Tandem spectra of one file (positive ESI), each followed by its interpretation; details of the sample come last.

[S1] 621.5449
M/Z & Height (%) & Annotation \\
81.068 & 1 &  \\
121.099 & 1 &  \\
135.118 & 1 &  \\
149.133 & 1 &  \\
163.151 & 1 &  \\
237.239 & 1 &  \\
247.243 & 2 &  \\
250.252 & 1 &  \\
262.253 & 7 &  \\
263.256 & 5 &  \\
265.252 & 2 & C18H33O+ \\
265.270 & 2 &  \\
280.265 & 2 &  \\
281.268 & 1 &  \\
339.290 & 24 & C21H39O3+ \\
341.308 & 4 &  \\
529.500 & 2 & C36H65O2+ loss of C3H8O3 \\
573.582 & 2 &  \\
585.583 & 2 &  \\
589.586 & 1 &  \\
601.647 & 1 &  \\
602.589 & 1 &  \\
603.537 & 42 & C39H71O4+ loss of H2O \\
603.592 & 31 &  \\
621.545 & 100 & precursor \\
Assignment: Tentative composition C39H73O5+. Eluted at 487 s.

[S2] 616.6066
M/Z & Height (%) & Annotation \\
248.237 & 3 & C17H30N+ \\
250.252 & 5 & C17H32N+ \\
262.253 & 39 & C18H32N+ \\
264.268 & 2 & C18H34N+ \\
280.264 & 6 & C18H34NO+ \\
283.262 & 1 &  \\
313.273 & 2 &  \\
314.277 & 3 &  \\
315.282 & 3 &  \\
342.309 & 3 &  \\
343.317 & 1 &  \\
354.373 & 1 &  \\
580.563 & 1 &  \\
581.540 & 19 &  \\
586.585 & 2 &  \\
598.596 & 7 & C41H76NO+ loss of H2O \\
599.558 & 1 &  \\
616.604 & 100 & precursor \\
Assignment: Probably Cer 41:2;O2, C41H79NO3, as [M+H-H2O]+. Eluted at 504 s.

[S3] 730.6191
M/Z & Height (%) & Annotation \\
135.117 & 3 &  \\
147.118 & 3 &  \\
161.133 & 6 & C12H17+ \\
163.147 & 3 &  \\
184.073 & 6 &  \\
203.183 & 4 &  \\
219.210 & 2 &  \\
229.193 & 3 &  \\
247.244 & 2 &  \\
257.226 & 4 & C19H29+ \\
259.240 & 4 &  \\
325.210 & 6 &  \\
327.229 & 5 &  \\
343.223 & 23 &  \\
355.068 & 4 &  \\
369.352 & 100 & C27H45+ \\
695.575 & 19 & C49H75O2+ loss of H2O + NH3 \\
711.565 & 49 &  \\
712.585 & 3 &  \\
730.612 & 38 & precursor \\
Assignment: Probably CE 22:6;O, C49H76O3, as [M+NH4]+. This scan alone may not settle the call. Eluted at 549 s.

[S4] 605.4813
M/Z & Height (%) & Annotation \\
239.240 & 1 &  \\
275.202 & 1 &  \\
279.116 & 1 &  \\
293.211 & 22 & C18H29O3+ \\
311.221 & 1 & C18H31O4+ \\
545.541 & 1 &  \\
587.473 & 1 &  \\
603.516 & 1 &  \\
605.479 & 100 & precursor \\
Assignment: Tentative composition C37H65O6+. Eluted at 538 s.

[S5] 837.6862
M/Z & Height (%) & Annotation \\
654.617 & 16 &  \\
778.610 & 31 & C44H86NNaO6P+ loss of C3H9N \\
834.984 & 2 &  \\
837.684 & 100 & precursor \\
Assignment: Probably SM 42:1;O2, C47H95N2O6P, as [M+Na]+. Eluted at 508 s.

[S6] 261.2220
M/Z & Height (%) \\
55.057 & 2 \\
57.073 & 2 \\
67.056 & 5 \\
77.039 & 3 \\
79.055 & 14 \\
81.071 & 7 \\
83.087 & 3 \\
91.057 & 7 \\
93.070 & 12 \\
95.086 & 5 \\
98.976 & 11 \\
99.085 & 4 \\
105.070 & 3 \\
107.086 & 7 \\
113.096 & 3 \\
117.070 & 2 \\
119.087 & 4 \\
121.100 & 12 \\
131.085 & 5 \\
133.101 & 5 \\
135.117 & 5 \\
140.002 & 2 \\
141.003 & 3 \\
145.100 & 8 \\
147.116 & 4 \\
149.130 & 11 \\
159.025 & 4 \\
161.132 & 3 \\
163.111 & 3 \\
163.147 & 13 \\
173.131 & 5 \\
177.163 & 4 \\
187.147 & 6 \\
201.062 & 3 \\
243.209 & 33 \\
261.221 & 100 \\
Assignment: The ion is C18H29O+. Eluted at 545 s.

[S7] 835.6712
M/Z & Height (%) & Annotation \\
652.601 & 14 &  \\
776.594 & 26 & C44H84NNaO6P+ loss of C3H9N \\
832.974 & 1 &  \\
835.668 & 100 & precursor \\
Assignment: Probably SM 42:2;O2, C47H93N2O6P, as [M+Na]+. Eluted at 472 s.

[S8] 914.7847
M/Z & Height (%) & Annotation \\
261.221 & 2 &  \\
597.488 & 15 & C39H65O4+ \\
599.504 & 8 & C39H67O4+ \\
601.520 & 8 & C39H69O4+ \\
603.534 & 2 &  \\
861.735 & 4 &  \\
879.745 & 100 & C57H99O6+ loss of H2O + NH3 \\
893.722 & 5 &  \\
914.781 & 43 & precursor \\
Assignment: Tentative composition C57H104NO7+. Eluted at 547 s.

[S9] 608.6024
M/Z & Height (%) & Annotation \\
224.236 & 5 & C15H30N+ \\
236.238 & 28 & C16H30N+ \\
250.254 & 10 & C17H32N+ \\
254.248 & 5 & C16H32NO+ \\
560.575 & 4 & C38H74NO+ loss of CH4O2 \\
572.578 & 10 & C39H74NO+ loss of 2 H2O \\
590.585 & 100 & C39H76NO2+ loss of H2O \\
608.595 & 12 & precursor \\
Assignment: A weak lead: Cer 39:1;O2, C39H77NO3, [M+H]+. Eluted at 497 s.

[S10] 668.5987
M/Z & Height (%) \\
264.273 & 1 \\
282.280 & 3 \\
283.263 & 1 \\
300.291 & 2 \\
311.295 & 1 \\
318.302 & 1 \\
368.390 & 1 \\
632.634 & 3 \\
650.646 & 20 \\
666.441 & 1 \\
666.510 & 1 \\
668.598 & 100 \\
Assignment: The ion is C42H79NNaO3+. Another ion of the same compound would help confirm this. Eluted at 490 s.

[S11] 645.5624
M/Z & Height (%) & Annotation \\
95.087 & 1 &  \\
121.101 & 1 &  \\
123.117 & 1 &  \\
133.099 & 1 &  \\
135.115 & 1 &  \\
147.117 & 2 & C11H15+ \\
149.132 & 1 &  \\
161.130 & 1 &  \\
175.146 & 2 &  \\
179.181 & 1 &  \\
205.195 & 1 &  \\
207.212 & 1 &  \\
219.208 & 1 &  \\
233.227 & 2 &  \\
243.212 & 1 &  \\
259.242 & 1 &  \\
263.201 & 1 &  \\
263.245 & 1 &  \\
277.216 & 8 & C18H29O2+ \\
287.274 & 1 &  \\
289.218 & 1 &  \\
317.260 & 1 &  \\
337.269 & 1 &  \\
357.279 & 1 &  \\
367.337 & 5 & C27H43+ \\
369.352 & 39 & C27H45+ \\
383.305 & 1 &  \\
533.450 & 1 &  \\
575.489 & 1 &  \\
627.507 & 3 &  \\
643.481 & 1 &  \\
645.559 & 100 & precursor \\
Assignment: A weak lead: CE 18:4, C45H72O2, [M+H]+. Eluted at 546 s.

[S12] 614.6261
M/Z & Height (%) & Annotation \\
264.269 & 90 & C18H34N+ \\
614.626 & 100 & precursor \\
Assignment: Tentative composition C42H80NO+. Eluted at 536 s.

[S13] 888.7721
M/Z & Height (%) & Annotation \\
261.220 & 3 &  \\
571.471 & 3 &  \\
573.486 & 8 & C37H65O4+ \\
575.502 & 13 & C37H67O4+ \\
597.487 & 18 &  \\
599.503 & 3 &  \\
835.718 & 5 & C55H95O5+ loss of 2 H2O + NH3 \\
853.729 & 100 & C55H97O6+ loss of H2O + NH3 \\
888.766 & 36 & precursor \\
Assignment: C55H102NO7+; most likely C55H98O7 as [M+NH4]+. No structure assigned. Class: Glycerolipids. Eluted at 544 s.

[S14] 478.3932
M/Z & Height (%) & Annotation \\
88.113 & 100 & C5H14N+ \\
427.826 & 3 &  \\
478.390 & 26 & precursor \\
Assignment: Tentative composition C29H52NO4+. This scan alone may not settle the call. Eluted at 540 s.

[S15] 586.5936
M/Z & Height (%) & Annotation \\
236.237 & 20 & C16H30N+ \\
250.254 & 5 & C17H32N+ \\
264.269 & 80 & C18H34N+ \\
586.593 & 100 & precursor \\
Assignment: C40H76NO+; most likely C40H79NO3 as [M+H-2H2O]+. No structure assigned. Class: Sphingolipids. Eluted at 510 s.

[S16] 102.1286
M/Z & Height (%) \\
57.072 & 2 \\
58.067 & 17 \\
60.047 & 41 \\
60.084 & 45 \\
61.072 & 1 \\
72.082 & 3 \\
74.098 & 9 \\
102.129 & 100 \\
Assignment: Tentative composition C6H16N+. Eluted at 537 s.

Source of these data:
Sample metadata: run type: pooled QC
Project: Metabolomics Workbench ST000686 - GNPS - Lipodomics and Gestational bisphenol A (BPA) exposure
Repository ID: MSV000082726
